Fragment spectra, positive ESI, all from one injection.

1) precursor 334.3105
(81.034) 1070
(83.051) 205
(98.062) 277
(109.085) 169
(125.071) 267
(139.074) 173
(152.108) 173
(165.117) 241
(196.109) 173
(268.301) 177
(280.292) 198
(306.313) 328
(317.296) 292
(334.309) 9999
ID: Tentative composition C22H40NO+. It comes off at 7.3 min.

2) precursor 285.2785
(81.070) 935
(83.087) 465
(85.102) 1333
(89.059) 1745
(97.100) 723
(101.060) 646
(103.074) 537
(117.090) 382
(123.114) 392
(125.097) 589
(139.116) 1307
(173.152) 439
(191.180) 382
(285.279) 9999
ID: The ion is C18H37O2+. It comes off at 7.3 min.

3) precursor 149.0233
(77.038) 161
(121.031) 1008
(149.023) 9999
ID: The ion is C8H5O3+. This scan alone may not settle the call. It comes off at 7.3 min.

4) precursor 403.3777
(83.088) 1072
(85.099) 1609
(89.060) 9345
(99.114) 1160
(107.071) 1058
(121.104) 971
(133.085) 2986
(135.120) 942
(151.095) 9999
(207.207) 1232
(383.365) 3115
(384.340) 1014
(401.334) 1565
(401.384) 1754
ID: Ion C24H51O4+, likely [M+H]+ of C24H50O4; structure open. Much of the strong signal is not assigned to this ion. It comes off at 7.3 min.

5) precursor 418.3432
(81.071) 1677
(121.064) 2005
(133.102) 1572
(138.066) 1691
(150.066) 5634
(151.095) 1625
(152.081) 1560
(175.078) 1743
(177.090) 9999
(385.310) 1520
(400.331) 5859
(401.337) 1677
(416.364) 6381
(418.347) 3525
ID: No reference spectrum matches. No formula scored well. Fragments with one fitting formula: 138.066 C6H8N3O+, 121.064 C8H9O+. It comes off at 7.3 min.

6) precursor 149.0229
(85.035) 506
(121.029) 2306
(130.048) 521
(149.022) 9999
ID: The ion is C8H5O3+. This scan alone may not settle the call. Estimated probability 0.95. It comes off at 7.3 min.
Annotated peaks: 121.029 = C7H5O2+ (CO lost) | 149.022 = precursor

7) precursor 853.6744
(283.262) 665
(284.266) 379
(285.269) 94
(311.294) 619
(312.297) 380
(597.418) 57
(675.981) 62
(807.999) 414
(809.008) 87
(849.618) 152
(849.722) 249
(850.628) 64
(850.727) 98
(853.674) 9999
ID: Tentative composition C48H94NaO10+. Another ion of the same compound would help confirm this. It comes off at 7.4 min.

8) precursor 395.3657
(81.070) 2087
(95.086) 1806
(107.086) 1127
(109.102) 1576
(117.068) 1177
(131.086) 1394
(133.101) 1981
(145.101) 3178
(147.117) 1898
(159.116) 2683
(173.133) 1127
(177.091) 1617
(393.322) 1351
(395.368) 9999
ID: Tentative composition C29H47+. This scan alone may not settle the call. It comes off at 7.4 min.

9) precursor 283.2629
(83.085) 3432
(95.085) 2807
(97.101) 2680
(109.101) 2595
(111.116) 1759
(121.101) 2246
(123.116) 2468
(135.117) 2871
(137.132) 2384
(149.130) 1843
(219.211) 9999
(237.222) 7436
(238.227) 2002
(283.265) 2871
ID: Probably FA 16:1 ethyl ester, C18H34O2, as [M+H]+. Estimated probability 0.72. It comes off at 7.4 min.
Annotated peaks: 83.085 = C6H11+ | 95.085 = C7H11+ | 97.101 = C7H13+ | 109.101 = C8H13+ | 111.116 = C8H15+ | 121.101 = C9H13+ | 123.116 = C9H15+ | 135.117 = C10H15+ | 137.132 = C10H17+ | 219.211 = C16H27+ (C2H8O2 lost) | 237.222 = C16H29O+ (C2H6O lost) | 283.265 = precursor

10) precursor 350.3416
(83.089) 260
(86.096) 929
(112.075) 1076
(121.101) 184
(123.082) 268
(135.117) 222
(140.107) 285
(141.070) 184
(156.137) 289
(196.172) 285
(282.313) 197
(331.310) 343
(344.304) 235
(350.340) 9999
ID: Tentative composition C23H44NO+. It comes off at 7.4 min.

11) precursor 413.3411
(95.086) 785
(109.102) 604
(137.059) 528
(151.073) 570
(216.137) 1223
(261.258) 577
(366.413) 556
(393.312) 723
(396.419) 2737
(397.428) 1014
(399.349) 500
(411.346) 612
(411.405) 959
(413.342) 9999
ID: Tentative composition C28H45O2+. It comes off at 7.5 min.

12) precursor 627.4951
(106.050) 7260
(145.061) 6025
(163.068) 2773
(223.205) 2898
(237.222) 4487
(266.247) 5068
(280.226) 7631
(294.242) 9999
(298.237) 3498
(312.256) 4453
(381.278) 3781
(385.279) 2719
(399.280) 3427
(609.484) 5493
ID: Ion C35H67N2O7+, likely [M+H]+ of C35H66N2O7; structure open. Likely class: Carboxylic acids and derivatives. Estimated probability 0.97. It comes off at 7.5 min.
Annotated peaks: 106.050 = C3H8NO3+ | 145.061 = C5H9N2O3+ | 223.205 = C15H27O+ | 237.222 = C16H29O+ | 266.247 = C17H32NO+ | 280.226 = C17H30NO2+ | 294.242 = C18H32NO2+ | 298.237 = C17H32NO3+ | 312.256 = C21H32N2+• | 609.484 = C35H65N2O6+ (H2O lost)
Chance of each structure for C35H66N2O7 [M+H]+: CCCCCCCCCCCCCCC(=O)OC(CCCCCCC)CCCCCCC(=O)NCC(=O)NC(CO)C(=O)O: 0.07 | NAGlySer 14:0/16:0, CCCCCCCCCCCCCC(=O)OC(CCCCCCCC)CCCCCCC(=O)NCC(=O)NC(CO)C(=O)O: 0.03 | CC(C)CCCCCCCCCCC(=O)OC(CCCCCCCCCCC(C)C)CC(=O)NCC(=O)NC(CO)C(=O)O (in silico): 0.03 | other: 0.87

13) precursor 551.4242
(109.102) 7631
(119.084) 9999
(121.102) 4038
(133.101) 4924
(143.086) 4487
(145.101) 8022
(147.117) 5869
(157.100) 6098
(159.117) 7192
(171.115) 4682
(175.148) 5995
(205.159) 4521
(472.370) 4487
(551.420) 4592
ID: Tentative composition C40H55O+. Estimated probability 0.84. It comes off at 7.5 min.
Annotated peaks: 109.102 = C8H13+ | 121.102 = C9H13+ | 133.101 = C10H13+ | 143.086 = C11H11+ | 145.101 = C11H13+ | 147.117 = C11H15+ | 157.100 = C12H13+ | 159.117 = C12H15+ | 175.148 = C13H19+ | 205.159 = C14H21O+ | 472.370 = C34H48O+• | 551.420 = precursor

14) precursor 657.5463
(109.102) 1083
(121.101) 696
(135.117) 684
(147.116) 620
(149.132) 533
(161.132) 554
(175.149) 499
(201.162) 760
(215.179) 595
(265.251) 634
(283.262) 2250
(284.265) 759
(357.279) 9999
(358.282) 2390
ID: Ion C42H73O5+, likely [M+H]+ of C42H72O5; structure open. Likely class: Steroids and steroid derivatives. Estimated probability 0.81. It comes off at 7.5 min.
Annotated peaks: 109.102 = C8H13+ | 121.101 = C9H13+ | 135.117 = C10H15+ | 147.116 = C11H15+ | 149.132 = C11H17+ | 161.132 = C12H17+ | 175.149 = C13H19+ | 215.179 = C16H23+ | 357.279 = C24H37O2+
Chance of each structure for C42H72O5 [M+H]+: CCCCCCCCC=CCCCCCCCC(=O)OC1CCC2(C)C(CCC3C2CC(O)C2(C)C(C(C)CCC(=O)O)CCC32)C1: 0.30 | CCCCCCCCC=CCCCCCCCC(=O)OC1CCC2(C)C(C1)CC(O)C1C2CCC2(C)C(C(C)CCC(=O)O)CCC12 (in silico): 0.07 | other: 0.63

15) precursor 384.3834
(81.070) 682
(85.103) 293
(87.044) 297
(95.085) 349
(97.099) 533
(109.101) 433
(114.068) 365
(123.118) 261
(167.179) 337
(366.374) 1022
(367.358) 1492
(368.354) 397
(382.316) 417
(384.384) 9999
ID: Ion C24H50NO2+, likely [M+H]+ of C24H49NO2; structure open. Estimated probability 0.82. It comes off at 7.6 min.
Annotated peaks: 81.070 = C6H9+ | 87.044 = C4H7O2+ | 95.085 = C7H11+ | 109.101 = C8H13+ | 167.179 = C12H23+ | 366.374 = C24H48NO+ (H2O lost) | 367.358 = C24H47O2+ (NH3 lost) | 384.384 = precursor
Chance of each structure for C24H49NO2 [M+H]+: NAE 22:0, CCCCCCCCCCCCCCCCCCCCCC(=O)NCCO: 0.43 | other: 0.57

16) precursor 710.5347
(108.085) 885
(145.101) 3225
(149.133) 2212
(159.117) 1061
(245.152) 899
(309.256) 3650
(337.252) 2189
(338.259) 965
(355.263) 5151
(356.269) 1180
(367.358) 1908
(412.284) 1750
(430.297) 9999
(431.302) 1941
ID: Ion C44H72NO6+, likely [M+H]+ of C44H71NO6; structure open. Likely class: Steroids and steroid derivatives. Estimated probability 0.88. It comes off at 7.6 min.
Annotated peaks: 145.101 = C11H13+ | 149.133 = C11H17+ | 159.117 = C12H15+ | 337.252 = C24H33O+ | 355.263 = C24H35O2+ | 367.358 = C24H47O2+ | 412.284 = C26H38NO3+
Chance of each structure for C44H71NO6 [M+H]+: CCCCCC=CCC=CCCCCCCCC(=O)OC1CCC2(C)C(CCC3C2CC(=O)C2(C)C(C(C)CCC(=O)NCC(=O)O)CCC32)C1 (in silico): 0.20 | other: 0.80

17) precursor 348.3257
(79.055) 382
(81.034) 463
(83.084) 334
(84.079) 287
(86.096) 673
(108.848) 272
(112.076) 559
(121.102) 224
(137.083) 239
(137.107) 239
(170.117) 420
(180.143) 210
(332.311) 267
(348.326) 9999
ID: The ion is C23H42NO+. It comes off at 7.6 min.

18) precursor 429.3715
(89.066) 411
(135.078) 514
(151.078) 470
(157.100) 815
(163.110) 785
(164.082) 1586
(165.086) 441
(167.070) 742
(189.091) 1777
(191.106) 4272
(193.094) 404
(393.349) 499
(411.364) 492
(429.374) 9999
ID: Tentative composition C29H49O2+. It comes off at 7.6 min.

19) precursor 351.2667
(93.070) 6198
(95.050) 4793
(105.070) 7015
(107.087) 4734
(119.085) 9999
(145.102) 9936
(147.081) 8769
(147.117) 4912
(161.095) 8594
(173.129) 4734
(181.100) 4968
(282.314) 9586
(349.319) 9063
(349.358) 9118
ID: Tentative composition C25H35O+. This scan alone may not settle the call. It comes off at 7.7 min.

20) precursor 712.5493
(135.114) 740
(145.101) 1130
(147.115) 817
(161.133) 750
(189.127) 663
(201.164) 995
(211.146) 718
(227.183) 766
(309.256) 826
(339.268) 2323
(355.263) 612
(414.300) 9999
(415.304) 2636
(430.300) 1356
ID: Tentatively CCCCCC=CCC=CCCCCCCCC(=O)OC1CCC2(C)C(CCC3C2CC(O)C2(C)C(C(C)CCC(=O)NCC(=O)O)CCC32)C1 or a related isomer (C44H73NO6, [M+H]+). Likely class: Steroids and steroid derivatives. Estimated probability 0.51. It comes off at 7.7 min.
Annotated peaks: 145.101 = C11H13+ | 161.133 = C12H17+ | 189.127 = C13H17O+ | 201.164 = C15H21+ | 339.268 = C24H35O+ | 355.263 = C24H35O2+ | 414.300 = C26H40NO3+
Chance of each structure for C44H73NO6 [M+H]+: CCCCCC=CCC=CCCCCCCCC(=O)OC1CCC2(C)C(CCC3C2CC(O)C2(C)C(C(C)CCC(=O)NCC(=O)O)CCC32)C1: 0.39 | CCCCCC=CCC=CCCCCCCCC(=O)OC1CCC2(C)C(C1)CC(O)C1C2CCC2(C)C(C(C)CCC(=O)NCC(=O)O)CCC12 (in silico): 0.03 | other: 0.58

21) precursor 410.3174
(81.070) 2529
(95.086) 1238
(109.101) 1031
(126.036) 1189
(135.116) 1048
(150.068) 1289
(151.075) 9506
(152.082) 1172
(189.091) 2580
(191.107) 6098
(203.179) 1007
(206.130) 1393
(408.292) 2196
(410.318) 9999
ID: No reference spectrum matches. Formula candidates: C24H45NO2P+ (65% of fragment height). Fragments with one fitting formula: 152.082 C7H10N3O+, 135.116 C10H15+, 109.101 C8H13+, 95.086 C7H11+, 81.070 C6H9+. It comes off at 7.7 min.

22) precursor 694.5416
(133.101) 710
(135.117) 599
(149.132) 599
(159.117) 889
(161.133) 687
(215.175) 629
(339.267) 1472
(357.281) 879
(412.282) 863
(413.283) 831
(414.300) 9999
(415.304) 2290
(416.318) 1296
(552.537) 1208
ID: Tentative composition C44H72NO5+. Another ion of the same compound would help confirm this. Estimated probability 0.53. It comes off at 7.7 min.
Annotated peaks: 133.101 = C10H13+ | 135.117 = C10H15+ | 149.132 = C11H17+ | 159.117 = C12H15+ | 161.133 = C12H17+ | 339.267 = C24H35O+ | 414.300 = C26H40NO3+

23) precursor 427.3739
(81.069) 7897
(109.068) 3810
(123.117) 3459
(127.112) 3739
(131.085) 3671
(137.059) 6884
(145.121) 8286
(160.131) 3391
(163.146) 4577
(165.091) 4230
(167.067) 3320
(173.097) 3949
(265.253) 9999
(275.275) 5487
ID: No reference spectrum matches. No formula scored well. Fragments with one fitting formula: 131.085 C10H11+, 127.112 C8H15O+, 123.117 C9H15+, 81.069 C6H9+. It comes off at 7.7 min.

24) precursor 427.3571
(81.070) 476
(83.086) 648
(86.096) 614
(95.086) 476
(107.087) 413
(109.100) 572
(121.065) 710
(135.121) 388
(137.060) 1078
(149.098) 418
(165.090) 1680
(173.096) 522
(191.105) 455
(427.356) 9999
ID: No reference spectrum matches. No formula scored well. Fragments with one fitting formula: 86.096 C5H12N+, 83.086 C6H11+, 81.070 C6H9+. It comes off at 7.7 min.

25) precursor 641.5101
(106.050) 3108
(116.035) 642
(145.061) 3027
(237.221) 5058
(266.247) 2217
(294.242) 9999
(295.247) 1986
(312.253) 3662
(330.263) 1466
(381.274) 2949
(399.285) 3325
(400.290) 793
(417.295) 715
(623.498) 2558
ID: Ion C36H69N2O7+, likely [M+H]+ of C36H68N2O7; structure open. Estimated probability 1.00. It comes off at 7.7 min.
Annotated peaks: 106.050 = C3H8NO3+ | 116.035 = C4H6NO3+ | 145.061 = C5H9N2O3+ | 237.221 = C16H29O+ | 266.247 = C17H32NO+ | 294.242 = C18H32NO2+ | 312.253 = C18H34NO3+ | 330.263 = C18H36NO4+ | 381.274 = C21H37N2O4+ | 399.285 = C21H39N2O5+ | 417.295 = C21H41N2O6+ | 623.498 = C36H67N2O6+ (H2O lost)
Chance of each structure for C36H68N2O7 [M+H]+: Topostin D (D640), CCCCCCCCCCCCCC(CC(=O)NCC(=O)NC(CO)C(=O)O)OC(=O)CCCCCCCCCCCC(C)C: 0.14 | CC(C)CCCCCCCCCCCC(=O)OC(CCCCCCCCCCC(C)C)CC(=O)NCC(=O)NC(CO)C(=O)O: 0.14 | NAGlySer 15:0/16:0, CCCCCCCCCCCCCCC(=O)OC(CCCCCCCC)CCCCCCC(=O)NCC(=O)NC(CO)C(=O)O: 0.04 | other: 0.68

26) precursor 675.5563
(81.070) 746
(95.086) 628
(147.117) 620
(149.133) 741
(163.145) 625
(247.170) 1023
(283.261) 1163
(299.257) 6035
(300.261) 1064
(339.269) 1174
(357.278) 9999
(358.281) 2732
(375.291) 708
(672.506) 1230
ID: Tentative composition C42H75O6+. This scan alone may not settle the call. Estimated probability 0.81. It comes off at 7.7 min.
Annotated peaks: 81.070 = C6H9+ | 95.086 = C7H11+ | 147.117 = C11H15+ | 149.133 = C11H17+ | 247.170 = C16H23O2+ | 299.257 = C18H35O3+ | 339.269 = C24H35O+ | 357.278 = C24H37O2+

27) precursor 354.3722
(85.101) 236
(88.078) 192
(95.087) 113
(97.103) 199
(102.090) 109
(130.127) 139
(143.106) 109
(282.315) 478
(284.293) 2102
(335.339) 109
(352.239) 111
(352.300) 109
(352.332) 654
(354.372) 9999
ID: Ion C23H48NO+, likely [M+H]+ of C23H47NO; structure open. It comes off at 7.8 min.

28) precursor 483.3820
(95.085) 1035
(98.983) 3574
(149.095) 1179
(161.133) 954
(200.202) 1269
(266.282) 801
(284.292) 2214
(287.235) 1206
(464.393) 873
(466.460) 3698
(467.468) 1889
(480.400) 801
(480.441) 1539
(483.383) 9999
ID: Tentative composition C32H51O3+. This scan alone may not settle the call. It comes off at 7.8 min.

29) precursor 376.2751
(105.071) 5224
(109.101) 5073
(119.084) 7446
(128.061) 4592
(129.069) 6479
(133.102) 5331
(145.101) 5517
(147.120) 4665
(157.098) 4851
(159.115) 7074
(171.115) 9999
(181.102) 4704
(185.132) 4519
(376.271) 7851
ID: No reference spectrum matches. No formula scored well. Fragments with one fitting formula: 145.101 C11H13+, 129.069 C10H9+, 109.101 C8H13+. It comes off at 7.8 min.

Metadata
Organism or sample type: Homo sapiens
MS platform: maXis
Extract: 90% ethanol
Method: RP C18 LC-MS/MS positive, maXis qTOF
Material: feces (swab extract)
Dataset: AMG 500 antibiotics 09222016
